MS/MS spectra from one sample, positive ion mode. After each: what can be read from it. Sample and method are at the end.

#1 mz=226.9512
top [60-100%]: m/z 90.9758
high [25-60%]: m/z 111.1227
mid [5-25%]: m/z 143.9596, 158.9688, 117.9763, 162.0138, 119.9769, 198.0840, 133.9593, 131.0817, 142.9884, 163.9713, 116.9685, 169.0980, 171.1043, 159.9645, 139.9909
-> Likely inorganic or metal-containing ion. A better scan would help confirm this. Eluted at 600 s.

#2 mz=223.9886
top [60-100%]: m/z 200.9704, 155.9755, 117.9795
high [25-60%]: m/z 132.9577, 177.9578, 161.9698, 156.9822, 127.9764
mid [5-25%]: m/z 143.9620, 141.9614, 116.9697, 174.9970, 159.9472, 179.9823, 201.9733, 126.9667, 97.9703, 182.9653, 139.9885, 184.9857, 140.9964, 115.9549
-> Likely inorganic or metal-containing ion. Eluted at 604 s.

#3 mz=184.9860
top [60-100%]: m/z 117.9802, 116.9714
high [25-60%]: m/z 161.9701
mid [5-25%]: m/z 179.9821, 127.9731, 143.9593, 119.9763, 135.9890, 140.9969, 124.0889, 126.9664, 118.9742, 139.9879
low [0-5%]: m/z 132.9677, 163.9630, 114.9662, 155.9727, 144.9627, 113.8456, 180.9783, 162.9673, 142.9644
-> Likely inorganic or metal-containing ion. Eluted at 606 s.

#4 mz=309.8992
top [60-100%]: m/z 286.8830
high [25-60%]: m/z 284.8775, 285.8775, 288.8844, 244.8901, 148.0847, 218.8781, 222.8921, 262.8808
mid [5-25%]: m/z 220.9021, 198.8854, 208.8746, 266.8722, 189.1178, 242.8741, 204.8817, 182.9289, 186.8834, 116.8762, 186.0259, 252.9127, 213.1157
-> Ion formula probably C5H6BrNNaO6S+. A better scan would help confirm this. Some main peaks are unassigned, so the spectrum may be mixed. Eluted at 606 s.

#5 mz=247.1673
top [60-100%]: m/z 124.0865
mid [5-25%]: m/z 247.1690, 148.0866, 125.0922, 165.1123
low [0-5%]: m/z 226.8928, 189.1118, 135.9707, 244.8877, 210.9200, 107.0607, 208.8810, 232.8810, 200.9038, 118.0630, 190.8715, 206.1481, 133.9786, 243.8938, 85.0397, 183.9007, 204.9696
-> Ion formula C12H19N6+; adduct and structure open. A better scan would help confirm this. Eluted at 606 s.
Annotated peaks: 124.0865: C6H10N3+; 148.0866: C8H10N3+ (loss of C4H9N3); 165.1123: C8H13N4+ (loss of C4H6N2); 247.1690: precursor

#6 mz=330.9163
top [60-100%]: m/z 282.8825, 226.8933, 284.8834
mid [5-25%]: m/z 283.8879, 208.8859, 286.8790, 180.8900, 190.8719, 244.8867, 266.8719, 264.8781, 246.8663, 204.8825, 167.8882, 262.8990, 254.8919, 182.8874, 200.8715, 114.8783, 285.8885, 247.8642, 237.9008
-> Likely inorganic or metal-containing ion. Eluted at 607 s.

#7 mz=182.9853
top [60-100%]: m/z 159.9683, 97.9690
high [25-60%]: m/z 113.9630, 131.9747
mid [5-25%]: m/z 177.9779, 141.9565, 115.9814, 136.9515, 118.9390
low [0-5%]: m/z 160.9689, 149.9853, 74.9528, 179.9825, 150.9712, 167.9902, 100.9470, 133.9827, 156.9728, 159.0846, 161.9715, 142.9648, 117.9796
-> Likely inorganic or metal-containing ion. Eluted at 609 s.

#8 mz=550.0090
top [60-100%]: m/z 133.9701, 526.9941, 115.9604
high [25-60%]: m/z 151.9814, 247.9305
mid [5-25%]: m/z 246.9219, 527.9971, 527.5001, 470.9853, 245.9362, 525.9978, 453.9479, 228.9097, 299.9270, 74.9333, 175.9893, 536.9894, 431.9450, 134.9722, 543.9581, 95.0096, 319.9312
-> Likely inorganic or metal-containing ion. Eluted at 611 s.

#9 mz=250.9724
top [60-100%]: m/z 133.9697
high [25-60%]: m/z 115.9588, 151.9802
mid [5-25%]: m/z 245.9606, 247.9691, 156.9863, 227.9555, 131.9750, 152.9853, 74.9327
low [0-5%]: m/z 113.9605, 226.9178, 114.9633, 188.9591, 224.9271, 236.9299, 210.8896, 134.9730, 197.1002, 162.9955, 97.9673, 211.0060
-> Likely inorganic or metal-containing ion. Eluted at 611 s.

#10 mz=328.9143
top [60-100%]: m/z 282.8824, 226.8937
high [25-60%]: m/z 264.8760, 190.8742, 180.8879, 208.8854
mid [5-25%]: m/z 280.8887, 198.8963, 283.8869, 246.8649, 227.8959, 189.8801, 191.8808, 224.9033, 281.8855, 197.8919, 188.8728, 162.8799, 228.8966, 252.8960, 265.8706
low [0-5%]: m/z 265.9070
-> Likely inorganic or metal-containing ion. Eluted at 614 s.

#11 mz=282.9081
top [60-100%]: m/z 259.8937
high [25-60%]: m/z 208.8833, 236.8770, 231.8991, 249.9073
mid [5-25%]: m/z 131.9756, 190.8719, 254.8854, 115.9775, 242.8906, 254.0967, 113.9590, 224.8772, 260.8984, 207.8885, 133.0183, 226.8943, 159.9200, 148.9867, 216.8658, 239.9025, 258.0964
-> Likely inorganic or metal-containing ion. A better scan would help confirm this. Eluted at 617 s.

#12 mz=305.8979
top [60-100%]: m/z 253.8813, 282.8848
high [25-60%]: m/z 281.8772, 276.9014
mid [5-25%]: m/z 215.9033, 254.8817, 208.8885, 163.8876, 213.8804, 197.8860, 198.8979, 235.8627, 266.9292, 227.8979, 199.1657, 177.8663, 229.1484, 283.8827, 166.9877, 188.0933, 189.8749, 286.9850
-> Likely inorganic or metal-containing ion. A better scan would help confirm this. Eluted at 626 s.

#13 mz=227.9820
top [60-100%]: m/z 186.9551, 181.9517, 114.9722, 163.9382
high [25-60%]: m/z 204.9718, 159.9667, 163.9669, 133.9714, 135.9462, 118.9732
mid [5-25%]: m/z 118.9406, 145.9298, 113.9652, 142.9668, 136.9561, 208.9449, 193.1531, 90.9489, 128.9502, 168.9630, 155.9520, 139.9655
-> Likely inorganic or metal-containing ion. A better scan would help confirm this. Eluted at 634 s.

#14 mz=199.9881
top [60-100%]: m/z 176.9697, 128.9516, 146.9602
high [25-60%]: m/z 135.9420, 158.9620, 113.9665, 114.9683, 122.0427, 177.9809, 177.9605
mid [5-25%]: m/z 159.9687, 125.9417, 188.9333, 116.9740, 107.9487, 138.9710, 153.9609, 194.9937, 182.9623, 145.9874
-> Likely inorganic or metal-containing ion. Eluted at 635 s.

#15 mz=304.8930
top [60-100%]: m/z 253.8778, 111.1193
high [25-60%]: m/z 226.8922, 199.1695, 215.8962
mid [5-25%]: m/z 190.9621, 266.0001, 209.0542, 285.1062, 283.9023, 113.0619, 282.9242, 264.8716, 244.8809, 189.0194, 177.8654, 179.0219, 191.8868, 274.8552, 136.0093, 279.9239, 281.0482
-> Likely inorganic or metal-containing ion. A better scan would help confirm this. Eluted at 643 s.

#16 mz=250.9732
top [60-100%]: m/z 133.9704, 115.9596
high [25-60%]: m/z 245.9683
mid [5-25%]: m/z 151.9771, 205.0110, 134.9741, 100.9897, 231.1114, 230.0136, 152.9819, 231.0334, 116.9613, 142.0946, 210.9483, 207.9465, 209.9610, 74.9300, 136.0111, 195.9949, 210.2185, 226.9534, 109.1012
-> Likely inorganic or metal-containing ion. A better scan would help confirm this. Eluted at 643 s.

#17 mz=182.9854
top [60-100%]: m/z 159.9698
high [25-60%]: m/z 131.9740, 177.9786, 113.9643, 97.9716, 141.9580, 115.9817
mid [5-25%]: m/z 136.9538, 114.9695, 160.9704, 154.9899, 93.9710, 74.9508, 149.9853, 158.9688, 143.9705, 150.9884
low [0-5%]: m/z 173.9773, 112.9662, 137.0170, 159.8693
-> Likely inorganic or metal-containing ion. Eluted at 647 s.

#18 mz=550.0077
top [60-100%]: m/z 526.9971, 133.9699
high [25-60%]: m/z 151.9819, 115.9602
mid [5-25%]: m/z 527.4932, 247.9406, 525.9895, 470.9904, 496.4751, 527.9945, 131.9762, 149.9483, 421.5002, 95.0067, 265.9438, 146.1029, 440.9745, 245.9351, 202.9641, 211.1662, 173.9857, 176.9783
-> Likely inorganic or metal-containing ion. A better scan would help confirm this. Eluted at 674 s.

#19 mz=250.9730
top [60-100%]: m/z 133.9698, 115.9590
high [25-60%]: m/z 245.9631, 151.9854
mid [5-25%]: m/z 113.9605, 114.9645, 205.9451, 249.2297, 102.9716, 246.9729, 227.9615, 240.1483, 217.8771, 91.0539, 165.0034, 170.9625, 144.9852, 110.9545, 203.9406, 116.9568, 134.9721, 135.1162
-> Likely inorganic or metal-containing ion. A better scan would help confirm this. Eluted at 676 s.

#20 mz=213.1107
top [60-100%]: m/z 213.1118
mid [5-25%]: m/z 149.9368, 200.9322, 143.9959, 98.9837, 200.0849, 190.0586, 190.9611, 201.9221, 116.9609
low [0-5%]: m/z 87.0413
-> Ion formula probably C11H17O4+. A better scan would help confirm this. Eluted at 686 s.

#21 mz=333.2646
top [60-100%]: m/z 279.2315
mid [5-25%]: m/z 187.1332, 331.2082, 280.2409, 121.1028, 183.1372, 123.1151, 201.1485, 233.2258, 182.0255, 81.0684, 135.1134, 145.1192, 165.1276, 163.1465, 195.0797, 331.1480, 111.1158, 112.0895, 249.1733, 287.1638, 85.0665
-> Ion C18H37O5+, likely [M+H]+ of C18H36O5; structure open. A better scan would help confirm this. Eluted at 695 s.
Annotated peaks: 111.1158: C8H15+; 165.1276: C11H17O+; 183.1372: C11H19O2+; 187.1332: C10H19O3+; 201.1485: C11H21O3+; 233.2258: C17H29+; 279.2315: C18H31O2+ (loss of 3 H2O)

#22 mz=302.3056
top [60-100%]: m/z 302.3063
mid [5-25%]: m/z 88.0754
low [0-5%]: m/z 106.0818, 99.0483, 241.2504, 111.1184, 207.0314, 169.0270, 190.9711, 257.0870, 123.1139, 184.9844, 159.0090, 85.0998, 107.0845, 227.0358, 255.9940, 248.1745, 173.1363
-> Ion formula C18H40NO2+; adduct and structure open. Eluted at 696 s.

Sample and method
MS platform: maXis
Study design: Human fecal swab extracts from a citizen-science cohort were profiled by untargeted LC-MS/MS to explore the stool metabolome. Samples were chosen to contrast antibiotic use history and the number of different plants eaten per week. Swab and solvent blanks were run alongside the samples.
Sample: run type: blank
Data set: AMG 500 09202016
